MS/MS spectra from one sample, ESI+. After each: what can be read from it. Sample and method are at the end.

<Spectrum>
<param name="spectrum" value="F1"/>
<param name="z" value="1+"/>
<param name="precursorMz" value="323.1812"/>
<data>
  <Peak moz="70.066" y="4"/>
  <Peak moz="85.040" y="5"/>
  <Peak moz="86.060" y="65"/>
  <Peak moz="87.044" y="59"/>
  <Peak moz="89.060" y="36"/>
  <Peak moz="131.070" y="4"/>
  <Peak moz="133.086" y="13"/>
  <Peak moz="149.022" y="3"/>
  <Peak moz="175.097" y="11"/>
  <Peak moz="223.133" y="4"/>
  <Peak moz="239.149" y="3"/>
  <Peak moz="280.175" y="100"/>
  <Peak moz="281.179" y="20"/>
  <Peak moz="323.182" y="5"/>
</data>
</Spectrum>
Neutral losses: HNCO to 280.175. By mass alone: 89.060 C4H9O2+, 87.044 C4H7O2+, 86.060 C4H8NO+. Possible markers: 89.060 (polyethylene glycol unit). Formula candidates: C13H27N2O7+ (score 0.38, explains 74%). RT 79 s.

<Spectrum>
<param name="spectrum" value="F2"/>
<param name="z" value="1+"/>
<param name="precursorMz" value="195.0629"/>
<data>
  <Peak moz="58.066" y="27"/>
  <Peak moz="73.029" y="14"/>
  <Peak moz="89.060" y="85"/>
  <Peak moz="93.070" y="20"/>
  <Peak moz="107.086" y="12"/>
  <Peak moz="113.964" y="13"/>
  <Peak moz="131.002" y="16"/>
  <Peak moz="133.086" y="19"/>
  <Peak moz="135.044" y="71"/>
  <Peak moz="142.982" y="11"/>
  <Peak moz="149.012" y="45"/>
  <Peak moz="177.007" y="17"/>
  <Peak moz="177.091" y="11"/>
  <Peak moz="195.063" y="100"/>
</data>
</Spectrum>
Best ion formula, uncertain: C8H12NaO4+. Confidence 0.79. RT 76 s.
Assigned peaks: 73.029: C3H5O2+ (C5H7NaO2 lost); 89.060: C4H9O2+ (C4H3NaO2 lost); 93.070: C7H9+ (CH3NaO4 lost); 135.044: C8H7O2+ (H5NaO2 lost); 195.063: precursor

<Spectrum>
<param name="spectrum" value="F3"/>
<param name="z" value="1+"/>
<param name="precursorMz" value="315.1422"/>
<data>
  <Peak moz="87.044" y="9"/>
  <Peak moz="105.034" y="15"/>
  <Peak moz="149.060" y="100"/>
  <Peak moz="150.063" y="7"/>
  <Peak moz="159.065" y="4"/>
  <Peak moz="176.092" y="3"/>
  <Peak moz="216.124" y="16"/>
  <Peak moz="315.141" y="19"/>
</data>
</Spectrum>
Formula candidates: C15H23O7+ (score 0.55, explains 71%). Top candidate: [M+H]+ of C15H22O7. Under C15H23O7+: assigned ions: 159.065 C7H11O4+, 149.060 C9H9O2+, 105.034 C7H5O+, 87.044 C4H7O2+. RT 75 s.

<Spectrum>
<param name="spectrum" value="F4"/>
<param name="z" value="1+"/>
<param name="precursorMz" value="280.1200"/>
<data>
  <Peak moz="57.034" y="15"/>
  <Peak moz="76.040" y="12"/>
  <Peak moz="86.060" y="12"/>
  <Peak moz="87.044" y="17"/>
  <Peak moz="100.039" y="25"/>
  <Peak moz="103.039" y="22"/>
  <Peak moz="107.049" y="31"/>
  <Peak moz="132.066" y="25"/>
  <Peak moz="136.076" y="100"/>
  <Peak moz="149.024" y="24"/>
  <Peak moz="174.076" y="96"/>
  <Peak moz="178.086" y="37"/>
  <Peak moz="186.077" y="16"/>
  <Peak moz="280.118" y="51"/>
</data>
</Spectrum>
Ion C14H18NO5+, likely [M+H]+ of C14H17NO5; structure open. Confidence 0.74. RT 83 s.
Assigned peaks: 57.034: C3H5O+; 76.040: C2H6NO2+; 86.060: C4H8NO+ (C10H10O4 lost); 87.044: C4H7O2+ (C10H11NO3 lost); 100.039: C4H6NO2+ (C10H12O3 lost); 103.039: C4H7O3+ (C10H11NO2 lost); 107.049: C7H7O+ (C7H11NO4 lost); 132.066: C5H10NO3+ (C9H8O2 lost); 136.076: C8H10NO+ (C6H8O4 lost); 149.024: C8H5O3+ (C6H13NO2 lost); 174.076: C7H12NO4+ (C7H6O lost); 178.086: C10H12NO2+ (C4H6O3 lost); 186.077: C8H12NO4+ (C6H6O lost); 280.118: precursor

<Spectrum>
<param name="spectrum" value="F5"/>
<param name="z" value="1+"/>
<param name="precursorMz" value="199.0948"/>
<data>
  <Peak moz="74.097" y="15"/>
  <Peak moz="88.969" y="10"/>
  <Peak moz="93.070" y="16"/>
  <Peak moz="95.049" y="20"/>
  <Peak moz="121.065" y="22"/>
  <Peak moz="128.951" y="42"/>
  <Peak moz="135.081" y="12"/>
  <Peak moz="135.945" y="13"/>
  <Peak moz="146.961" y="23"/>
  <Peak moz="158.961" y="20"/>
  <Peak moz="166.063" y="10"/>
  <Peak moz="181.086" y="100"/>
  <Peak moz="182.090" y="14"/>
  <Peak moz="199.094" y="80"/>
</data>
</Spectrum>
By mass alone: 135.081 C9H11O+, 95.049 C6H7O+, 93.070 C7H9+. RT 82 s.

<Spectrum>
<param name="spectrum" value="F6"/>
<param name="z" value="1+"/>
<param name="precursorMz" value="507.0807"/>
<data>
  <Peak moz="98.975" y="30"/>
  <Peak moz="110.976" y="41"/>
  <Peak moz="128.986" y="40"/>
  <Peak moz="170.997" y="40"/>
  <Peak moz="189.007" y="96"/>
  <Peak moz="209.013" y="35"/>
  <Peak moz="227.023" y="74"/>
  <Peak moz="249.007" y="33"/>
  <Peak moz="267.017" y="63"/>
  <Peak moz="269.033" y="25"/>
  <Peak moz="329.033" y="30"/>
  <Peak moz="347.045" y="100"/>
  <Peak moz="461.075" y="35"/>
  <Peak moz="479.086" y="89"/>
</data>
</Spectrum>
Likely metal adduct ion. Confidence 0.75. RT 85 s.

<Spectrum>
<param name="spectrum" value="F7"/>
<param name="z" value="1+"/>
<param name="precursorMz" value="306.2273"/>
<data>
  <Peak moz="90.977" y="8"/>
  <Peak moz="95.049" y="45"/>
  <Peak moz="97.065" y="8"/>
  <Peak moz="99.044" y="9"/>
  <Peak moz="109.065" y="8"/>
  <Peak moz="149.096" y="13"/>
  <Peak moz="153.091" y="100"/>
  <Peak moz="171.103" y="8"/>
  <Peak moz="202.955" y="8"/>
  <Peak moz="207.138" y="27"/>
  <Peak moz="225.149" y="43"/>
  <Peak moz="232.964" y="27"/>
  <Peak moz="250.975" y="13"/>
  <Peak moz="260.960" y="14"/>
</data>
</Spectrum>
Best ion formula, uncertain: C15H32NO5+. Confidence 0.69. RT 81 s.
Assigned peaks: 95.049: C6H7O+; 97.065: C6H9O+; 99.044: C5H7O2+; 109.065: C7H9O+ (C8H23NO4 lost); 149.096: C10H13O+ (C5H19NO4 lost); 153.091: C9H13O2+ (C6H19NO3 lost); 207.138: C13H19O2+ (C2H13NO3 lost); 225.149: C13H21O3+ (C2H11NO2 lost)

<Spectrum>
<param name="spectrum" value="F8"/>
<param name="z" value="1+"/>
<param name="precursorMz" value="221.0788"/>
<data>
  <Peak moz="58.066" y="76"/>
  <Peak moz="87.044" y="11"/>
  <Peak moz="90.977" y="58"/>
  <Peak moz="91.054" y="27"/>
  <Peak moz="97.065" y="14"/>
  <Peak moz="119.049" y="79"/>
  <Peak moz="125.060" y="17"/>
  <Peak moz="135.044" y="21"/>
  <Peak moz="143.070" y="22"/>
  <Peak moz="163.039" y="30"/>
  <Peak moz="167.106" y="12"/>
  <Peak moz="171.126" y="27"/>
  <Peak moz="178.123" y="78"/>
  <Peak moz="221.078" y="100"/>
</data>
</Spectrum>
Ion C10H14NaO4+, likely [M+Na]+ of C10H14O4; structure open. RT 79 s.

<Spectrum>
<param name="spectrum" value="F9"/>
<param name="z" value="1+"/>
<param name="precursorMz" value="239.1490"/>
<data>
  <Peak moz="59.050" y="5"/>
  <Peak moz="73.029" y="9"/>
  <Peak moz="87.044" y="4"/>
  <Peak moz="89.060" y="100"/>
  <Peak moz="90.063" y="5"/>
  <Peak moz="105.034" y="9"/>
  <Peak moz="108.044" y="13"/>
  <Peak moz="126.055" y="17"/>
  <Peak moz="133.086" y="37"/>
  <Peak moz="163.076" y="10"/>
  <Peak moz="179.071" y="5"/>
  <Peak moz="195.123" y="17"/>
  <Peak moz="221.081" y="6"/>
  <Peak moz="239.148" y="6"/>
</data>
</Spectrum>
Tentatively pentaethylene glycol, OCCOCCOCCOCCOCCO (C10H22O6, [M+H]+). Confidence 0.52. RT 80 s.
Chance of each structure for C10H22O6 [M+H]+: pentaethylene glycol, OCCOCCOCCOCCOCCO 0.52; not listed 0.48
Assigned peaks: 59.050: C3H7O+ (C7H16O5 lost); 73.029: C3H5O2+ (C7H18O4 lost); 87.044: C4H7O2+ (C6H16O4 lost); 89.060: C4H9O2+ (C6H14O4 lost); 105.034: C7H5O+ (C3H18O5 lost); 133.086: C6H13O3+ (C4H10O3 lost); 195.123: C8H19O5+ (C2H4O lost); 239.148: precursor

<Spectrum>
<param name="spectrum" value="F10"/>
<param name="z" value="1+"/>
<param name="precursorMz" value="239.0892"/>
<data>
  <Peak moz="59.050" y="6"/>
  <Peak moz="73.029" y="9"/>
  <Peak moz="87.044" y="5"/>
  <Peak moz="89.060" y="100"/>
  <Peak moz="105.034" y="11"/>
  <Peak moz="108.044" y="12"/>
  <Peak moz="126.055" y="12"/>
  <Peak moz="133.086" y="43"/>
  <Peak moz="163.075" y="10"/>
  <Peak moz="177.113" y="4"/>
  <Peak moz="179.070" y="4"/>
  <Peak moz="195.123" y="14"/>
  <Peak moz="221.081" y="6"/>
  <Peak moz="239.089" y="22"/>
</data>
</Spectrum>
Best ion formula, uncertain: C10H16NaO5+. This spectrum alone may not be enough to confirm it. Confidence 0.75. RT 79 s.
Assigned peaks: 59.050: C3H7O+ (C7H9NaO4 lost); 73.029: C3H5O2+ (C7H11NaO3 lost); 87.044: C4H7O2+ (C6H9NaO3 lost); 89.060: C4H9O2+ (C6H7NaO3 lost); 105.034: C7H5O+ (C3H11NaO4 lost); 133.086: C6H13O3+ (C4H3NaO2 lost); 163.075: C10H11O2+ (H5NaO3 lost); 179.070: C10H11O3+ (H5NaO2 lost); 239.089: precursor

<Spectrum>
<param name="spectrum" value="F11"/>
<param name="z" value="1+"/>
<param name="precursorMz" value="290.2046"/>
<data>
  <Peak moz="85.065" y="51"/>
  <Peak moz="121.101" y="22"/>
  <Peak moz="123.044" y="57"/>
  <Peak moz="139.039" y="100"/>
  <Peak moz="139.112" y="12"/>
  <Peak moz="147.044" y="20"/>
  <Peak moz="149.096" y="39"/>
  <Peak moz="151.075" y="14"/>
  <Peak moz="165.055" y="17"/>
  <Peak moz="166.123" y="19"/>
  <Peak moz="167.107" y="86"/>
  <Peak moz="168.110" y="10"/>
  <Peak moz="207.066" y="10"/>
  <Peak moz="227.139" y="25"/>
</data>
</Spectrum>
By mass alone: 85.065 C5H9O+. RT 80 s.

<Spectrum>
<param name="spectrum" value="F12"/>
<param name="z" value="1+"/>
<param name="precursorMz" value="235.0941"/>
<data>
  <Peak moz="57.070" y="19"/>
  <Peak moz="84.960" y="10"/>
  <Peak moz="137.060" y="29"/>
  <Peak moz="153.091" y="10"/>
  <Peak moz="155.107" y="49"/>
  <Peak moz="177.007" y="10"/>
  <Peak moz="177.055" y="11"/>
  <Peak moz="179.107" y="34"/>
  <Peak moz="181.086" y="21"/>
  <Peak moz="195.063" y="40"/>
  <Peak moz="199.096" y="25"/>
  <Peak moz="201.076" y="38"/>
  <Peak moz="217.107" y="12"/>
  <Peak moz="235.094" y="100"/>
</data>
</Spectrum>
Best ion formula, uncertain: C11H16NaO4+. Another ion of the same compound would help confirm this. Confidence 0.59. RT 77 s.
Assigned peaks: 57.070: C4H9+ (C7H7NaO4 lost); 137.060: C8H9O2+ (C3H7NaO2 lost); 153.091: C9H13O2+ (C2H3NaO2 lost); 155.107: C9H15O2+ (C2HNaO2 lost); 181.086: C10H13O3+ (CH3NaO lost); 195.063: C8H12NaO4+ (C3H4 lost); 199.096: C10H15O4+ (CHNa lost); 235.094: precursor

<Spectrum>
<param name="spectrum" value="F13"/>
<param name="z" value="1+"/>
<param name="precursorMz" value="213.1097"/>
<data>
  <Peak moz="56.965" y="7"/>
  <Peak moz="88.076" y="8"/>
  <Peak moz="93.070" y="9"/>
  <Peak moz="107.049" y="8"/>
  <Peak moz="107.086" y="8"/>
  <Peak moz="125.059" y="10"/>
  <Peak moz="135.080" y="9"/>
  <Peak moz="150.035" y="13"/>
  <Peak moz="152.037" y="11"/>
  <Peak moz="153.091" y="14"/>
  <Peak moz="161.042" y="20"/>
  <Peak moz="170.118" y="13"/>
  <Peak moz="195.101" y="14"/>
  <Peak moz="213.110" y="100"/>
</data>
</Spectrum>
Best ion formula, uncertain: C9H18NaO4+. This spectrum alone may not be enough to confirm it. RT 73 s.

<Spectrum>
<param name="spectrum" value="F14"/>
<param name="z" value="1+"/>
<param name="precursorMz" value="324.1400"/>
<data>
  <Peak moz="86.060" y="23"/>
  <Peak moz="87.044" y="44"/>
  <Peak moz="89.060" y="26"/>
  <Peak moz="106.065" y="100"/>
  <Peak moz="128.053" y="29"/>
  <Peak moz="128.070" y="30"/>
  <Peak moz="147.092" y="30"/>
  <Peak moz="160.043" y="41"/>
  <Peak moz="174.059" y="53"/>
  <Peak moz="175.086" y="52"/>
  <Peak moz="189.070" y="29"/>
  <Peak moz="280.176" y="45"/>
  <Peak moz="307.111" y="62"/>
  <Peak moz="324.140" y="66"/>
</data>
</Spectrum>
By mass alone: 106.065 C7H8N+, 89.060 C4H9O2+, 87.044 C4H7O2+, 86.060 C4H8NO+. Possible markers: 89.060 (polyethylene glycol unit). RT 85 s.

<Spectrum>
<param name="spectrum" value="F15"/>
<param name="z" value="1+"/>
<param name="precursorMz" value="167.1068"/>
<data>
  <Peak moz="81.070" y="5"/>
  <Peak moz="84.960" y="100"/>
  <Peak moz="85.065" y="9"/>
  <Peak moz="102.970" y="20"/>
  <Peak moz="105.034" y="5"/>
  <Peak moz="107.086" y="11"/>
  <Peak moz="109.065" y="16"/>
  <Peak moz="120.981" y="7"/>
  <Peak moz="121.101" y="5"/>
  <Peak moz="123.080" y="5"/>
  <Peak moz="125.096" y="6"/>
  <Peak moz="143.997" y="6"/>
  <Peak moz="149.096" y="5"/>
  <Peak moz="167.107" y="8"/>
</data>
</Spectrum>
Ion C10H15O2+, likely [M+H]+ of C10H14O2; structure open. Some main peaks are unassigned, so the spectrum may be mixed. RT 81 s.

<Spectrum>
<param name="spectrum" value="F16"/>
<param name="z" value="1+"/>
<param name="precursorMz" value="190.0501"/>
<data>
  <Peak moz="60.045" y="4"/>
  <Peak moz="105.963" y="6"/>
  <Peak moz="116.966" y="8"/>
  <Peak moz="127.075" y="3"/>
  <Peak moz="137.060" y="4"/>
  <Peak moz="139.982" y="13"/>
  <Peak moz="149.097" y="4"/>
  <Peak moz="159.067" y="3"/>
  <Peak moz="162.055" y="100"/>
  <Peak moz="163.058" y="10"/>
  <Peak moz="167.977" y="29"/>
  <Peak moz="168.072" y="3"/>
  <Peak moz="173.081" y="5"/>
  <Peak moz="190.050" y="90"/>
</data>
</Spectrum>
Likely Kynurenic acid, O=C(O)c1cc(=O)c2ccccc2[nH]1 (C10H7NO3, [M+H]+). Confidence 0.80. RT 84 s.
Chance of each structure for C10H7NO3 [M+H]+: Kynurenic acid, O=C(O)c1cc(=O)c2ccccc2[nH]1 0.80; not listed 0.20
Assigned peaks: 162.055: C9H8NO2+ (CO lost); 190.050: precursor

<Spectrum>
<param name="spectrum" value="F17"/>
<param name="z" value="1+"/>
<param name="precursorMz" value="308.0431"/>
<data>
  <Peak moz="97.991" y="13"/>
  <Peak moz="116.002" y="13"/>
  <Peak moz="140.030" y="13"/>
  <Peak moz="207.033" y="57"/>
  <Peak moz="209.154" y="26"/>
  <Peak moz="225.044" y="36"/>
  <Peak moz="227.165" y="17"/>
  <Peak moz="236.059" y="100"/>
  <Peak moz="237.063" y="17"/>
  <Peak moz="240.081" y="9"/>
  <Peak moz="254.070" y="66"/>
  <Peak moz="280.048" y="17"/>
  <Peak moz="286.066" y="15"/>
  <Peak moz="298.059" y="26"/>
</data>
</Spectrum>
Neutral losses: CO to 280.048. RT 73 s.

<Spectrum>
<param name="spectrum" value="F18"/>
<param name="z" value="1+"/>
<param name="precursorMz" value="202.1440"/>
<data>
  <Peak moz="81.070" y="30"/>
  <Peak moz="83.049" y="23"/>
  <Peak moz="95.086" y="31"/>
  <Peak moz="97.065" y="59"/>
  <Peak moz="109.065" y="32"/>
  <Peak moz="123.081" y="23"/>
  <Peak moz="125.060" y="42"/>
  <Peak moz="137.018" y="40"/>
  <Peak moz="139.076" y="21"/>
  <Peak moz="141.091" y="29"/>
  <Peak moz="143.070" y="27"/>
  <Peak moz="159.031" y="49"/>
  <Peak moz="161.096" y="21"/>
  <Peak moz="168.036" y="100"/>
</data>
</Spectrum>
Ion C10H20NO3+, likely [M+NH4]+ of C10H16O3; structure open. Confidence 0.79. RT 76 s.
Assigned peaks: 81.070: C6H9+ (C4H11NO3 lost); 83.049: C5H7O+ (C5H13NO2 lost); 95.086: C7H11+ (C3H9NO3 lost); 97.065: C6H9O+ (C4H11NO2 lost); 109.065: C7H9O+ (C3H11NO2 lost); 123.081: C8H11O+ (C2H9NO2 lost); 125.060: C7H9O2+ (C3H11NO lost); 139.076: C8H11O2+ (C2H9NO lost); 141.091: C8H13O2+ (C2H7NO lost); 143.070: C7H11O3+ (C3H9N lost)

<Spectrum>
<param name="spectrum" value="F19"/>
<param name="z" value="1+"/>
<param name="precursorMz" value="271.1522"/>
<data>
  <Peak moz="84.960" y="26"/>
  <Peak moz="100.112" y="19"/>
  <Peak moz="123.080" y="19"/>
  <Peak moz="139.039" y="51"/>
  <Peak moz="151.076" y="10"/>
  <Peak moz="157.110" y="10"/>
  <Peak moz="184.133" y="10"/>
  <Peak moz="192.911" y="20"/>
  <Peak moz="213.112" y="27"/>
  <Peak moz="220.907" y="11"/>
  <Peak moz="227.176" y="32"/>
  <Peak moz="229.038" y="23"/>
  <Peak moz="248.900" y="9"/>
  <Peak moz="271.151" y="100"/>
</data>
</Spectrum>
By mass alone: 139.039 C7H7O3+, 100.112 C6H14N+. RT 81 s.

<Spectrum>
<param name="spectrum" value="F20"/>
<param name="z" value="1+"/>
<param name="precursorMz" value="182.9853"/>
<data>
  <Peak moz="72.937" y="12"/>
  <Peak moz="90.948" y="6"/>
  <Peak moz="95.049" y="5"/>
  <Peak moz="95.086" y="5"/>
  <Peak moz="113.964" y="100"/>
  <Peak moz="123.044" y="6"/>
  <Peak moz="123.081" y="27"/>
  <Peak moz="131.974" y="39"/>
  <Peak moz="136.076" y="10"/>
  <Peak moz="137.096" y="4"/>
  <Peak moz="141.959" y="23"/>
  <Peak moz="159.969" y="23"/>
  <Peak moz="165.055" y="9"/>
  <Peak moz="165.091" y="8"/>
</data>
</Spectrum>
Probably not a sample metabolite as such: iron adduct ion, FeC5H7N2O2+. This scan alone may not settle the call. Confidence 0.92. RT 78 s.

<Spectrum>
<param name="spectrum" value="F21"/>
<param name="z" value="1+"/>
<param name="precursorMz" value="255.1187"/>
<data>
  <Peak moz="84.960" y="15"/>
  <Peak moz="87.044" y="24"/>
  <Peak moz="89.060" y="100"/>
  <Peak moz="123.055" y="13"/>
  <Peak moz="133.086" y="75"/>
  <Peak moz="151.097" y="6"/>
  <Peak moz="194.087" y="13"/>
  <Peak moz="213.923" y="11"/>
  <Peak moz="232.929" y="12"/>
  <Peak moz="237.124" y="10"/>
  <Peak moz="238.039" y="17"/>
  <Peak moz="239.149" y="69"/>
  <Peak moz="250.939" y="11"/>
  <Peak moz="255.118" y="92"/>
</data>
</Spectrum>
By mass alone: 89.060 C4H9O2+, 87.044 C4H7O2+. Possible markers: 89.060 (polyethylene glycol unit). RT 73 s.

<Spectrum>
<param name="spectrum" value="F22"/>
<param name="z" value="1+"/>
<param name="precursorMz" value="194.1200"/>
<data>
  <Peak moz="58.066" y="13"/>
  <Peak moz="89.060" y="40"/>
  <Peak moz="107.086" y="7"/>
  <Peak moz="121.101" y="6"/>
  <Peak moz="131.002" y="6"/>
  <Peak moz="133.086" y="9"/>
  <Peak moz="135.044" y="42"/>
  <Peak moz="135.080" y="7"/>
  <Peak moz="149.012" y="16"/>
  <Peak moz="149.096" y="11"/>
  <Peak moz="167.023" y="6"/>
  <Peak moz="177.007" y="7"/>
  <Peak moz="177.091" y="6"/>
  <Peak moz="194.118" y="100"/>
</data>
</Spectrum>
Ion C11H16NO2+, likely [M+H]+ of C11H15NO2; structure open. Confidence 0.82. RT 83 s.
Assigned peaks: 58.066: C3H8N+ (C8H8O2 lost); 107.086: C8H11+ (C3H5NO2 lost); 121.101: C9H13+ (C2H3NO2 lost); 135.044: C8H7O2+ (C3H9N lost); 135.080: C9H11O+ (C2H5NO lost); 149.096: C10H13O+ (CH3NO lost); 177.091: C11H13O2+ (NH3 lost); 194.118: precursor

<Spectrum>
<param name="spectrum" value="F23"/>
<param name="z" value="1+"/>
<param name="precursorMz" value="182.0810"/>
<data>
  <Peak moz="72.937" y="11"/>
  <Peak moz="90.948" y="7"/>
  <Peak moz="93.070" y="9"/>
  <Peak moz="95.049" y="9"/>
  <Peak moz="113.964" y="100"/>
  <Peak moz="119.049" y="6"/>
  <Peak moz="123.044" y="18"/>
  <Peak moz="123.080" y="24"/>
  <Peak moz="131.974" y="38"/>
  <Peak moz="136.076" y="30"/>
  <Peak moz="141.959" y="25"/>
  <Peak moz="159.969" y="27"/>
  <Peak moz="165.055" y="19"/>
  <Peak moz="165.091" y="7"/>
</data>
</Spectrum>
Best ion formula, uncertain: C9H12NO3+. Some main peaks are unassigned, so the spectrum may be mixed. RT 77 s.

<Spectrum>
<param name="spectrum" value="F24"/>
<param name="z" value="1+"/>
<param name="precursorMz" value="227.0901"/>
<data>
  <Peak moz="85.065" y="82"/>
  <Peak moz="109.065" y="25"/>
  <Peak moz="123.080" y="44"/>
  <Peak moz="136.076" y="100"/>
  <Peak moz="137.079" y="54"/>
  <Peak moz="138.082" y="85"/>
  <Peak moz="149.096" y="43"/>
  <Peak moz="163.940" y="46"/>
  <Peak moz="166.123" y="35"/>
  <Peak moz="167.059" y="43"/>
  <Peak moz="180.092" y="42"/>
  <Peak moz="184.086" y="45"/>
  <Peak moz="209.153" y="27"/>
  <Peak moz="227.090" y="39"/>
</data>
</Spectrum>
By mass alone: 109.065 C7H9O+, 85.065 C5H9O+. RT 75 s.

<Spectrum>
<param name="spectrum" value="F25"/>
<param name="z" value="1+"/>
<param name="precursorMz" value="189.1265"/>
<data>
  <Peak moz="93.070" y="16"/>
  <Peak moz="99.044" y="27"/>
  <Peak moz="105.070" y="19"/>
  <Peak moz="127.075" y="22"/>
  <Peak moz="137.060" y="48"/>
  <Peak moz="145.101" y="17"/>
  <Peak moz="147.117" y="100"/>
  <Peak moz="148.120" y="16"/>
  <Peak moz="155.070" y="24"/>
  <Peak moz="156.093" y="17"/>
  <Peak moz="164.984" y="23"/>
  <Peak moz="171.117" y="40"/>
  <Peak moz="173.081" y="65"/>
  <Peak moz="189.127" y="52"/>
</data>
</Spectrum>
Best ion formula, uncertain: C13H17O+. Confidence 0.78. RT 72 s.
Assigned peaks: 93.070: C7H9+ (C6H8O lost); 105.070: C8H9+ (C5H8O lost); 145.101: C11H13+ (C2H4O lost); 147.117: C11H15+ (C2H2O lost); 156.093: C12H12+•; 171.117: C13H15+ (H2O lost); 189.127: precursor

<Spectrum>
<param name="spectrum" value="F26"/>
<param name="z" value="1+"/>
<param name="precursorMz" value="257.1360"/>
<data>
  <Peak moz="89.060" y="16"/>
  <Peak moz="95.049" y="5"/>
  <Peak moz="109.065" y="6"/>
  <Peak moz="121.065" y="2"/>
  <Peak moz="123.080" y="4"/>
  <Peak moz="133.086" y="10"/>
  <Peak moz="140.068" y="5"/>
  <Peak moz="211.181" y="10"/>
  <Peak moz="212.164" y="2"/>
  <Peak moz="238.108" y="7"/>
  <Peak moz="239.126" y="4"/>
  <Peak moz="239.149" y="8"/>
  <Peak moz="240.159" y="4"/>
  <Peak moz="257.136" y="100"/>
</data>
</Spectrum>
Neutral losses: H2O to 239.126. By mass alone: 133.086 C6H13O3+, 89.060 C4H9O2+. Possible markers: 133.086 (polyethylene glycol unit), 89.060 (polyethylene glycol unit). RT 84 s.

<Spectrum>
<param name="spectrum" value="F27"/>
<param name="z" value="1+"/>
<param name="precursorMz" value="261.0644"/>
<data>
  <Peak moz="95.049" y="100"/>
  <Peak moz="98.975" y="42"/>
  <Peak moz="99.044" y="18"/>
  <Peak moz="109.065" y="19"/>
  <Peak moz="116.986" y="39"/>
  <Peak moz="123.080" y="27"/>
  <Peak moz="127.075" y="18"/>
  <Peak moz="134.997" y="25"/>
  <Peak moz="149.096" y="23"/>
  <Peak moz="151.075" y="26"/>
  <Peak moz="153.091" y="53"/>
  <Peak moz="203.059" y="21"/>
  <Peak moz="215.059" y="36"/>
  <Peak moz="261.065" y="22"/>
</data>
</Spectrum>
Probably not a sample metabolite as such: calcium adduct ion, CaC9H17O6+. Confidence 0.55. RT 83 s.

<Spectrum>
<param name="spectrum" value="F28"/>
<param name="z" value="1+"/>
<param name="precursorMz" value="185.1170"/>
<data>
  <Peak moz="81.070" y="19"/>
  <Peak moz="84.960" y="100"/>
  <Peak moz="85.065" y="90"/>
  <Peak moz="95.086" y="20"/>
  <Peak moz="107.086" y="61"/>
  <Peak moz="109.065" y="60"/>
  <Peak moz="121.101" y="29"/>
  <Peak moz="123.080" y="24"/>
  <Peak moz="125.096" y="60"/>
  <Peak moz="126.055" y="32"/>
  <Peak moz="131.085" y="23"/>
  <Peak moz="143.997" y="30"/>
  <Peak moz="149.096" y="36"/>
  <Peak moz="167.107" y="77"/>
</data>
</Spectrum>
Ion C10H17O3+, likely [M+H]+ of C10H16O3; structure open. Confidence 0.83. RT 81 s.
Assigned peaks: 81.070: C6H9+ (C4H8O3 lost); 85.065: C5H9O+ (C5H8O2 lost); 95.086: C7H11+ (C3H6O3 lost); 107.086: C8H11+ (C2H6O3 lost); 109.065: C7H9O+ (C3H8O2 lost); 121.101: C9H13+ (CH2O2 + H2O lost); 123.080: C8H11O+ (C2H6O2 lost); 125.096: C8H13O+ (C2H4O2 lost); 131.085: C10H11+ (3 H2O lost); 149.096: C10H13O+ (2 H2O lost); 167.107: C10H15O2+ (H2O lost)

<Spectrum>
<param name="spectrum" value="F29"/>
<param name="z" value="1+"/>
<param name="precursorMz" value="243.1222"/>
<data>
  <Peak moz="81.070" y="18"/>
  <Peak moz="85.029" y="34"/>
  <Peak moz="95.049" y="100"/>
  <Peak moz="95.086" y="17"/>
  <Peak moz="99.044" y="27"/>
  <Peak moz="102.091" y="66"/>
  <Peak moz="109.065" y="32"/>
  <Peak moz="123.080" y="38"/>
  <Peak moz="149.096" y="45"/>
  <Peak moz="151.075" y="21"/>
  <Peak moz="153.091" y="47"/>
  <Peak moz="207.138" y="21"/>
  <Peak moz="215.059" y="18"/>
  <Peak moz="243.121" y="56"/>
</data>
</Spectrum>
Neutral losses: C6H10O5 to 81.070. By mass alone: 149.096 C10H13O+, 109.065 C7H9O+, 95.086 C7H11+, 95.049 C6H7O+, 85.029 C4H5O2+, 81.070 C6H9+. RT 82 s.

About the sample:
Source: Homo sapiens
Mass spectrometer: Q Exactive
Time: day 2
Method: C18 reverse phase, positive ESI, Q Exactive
Material: feces
Extract: ethanol-water (9:1)
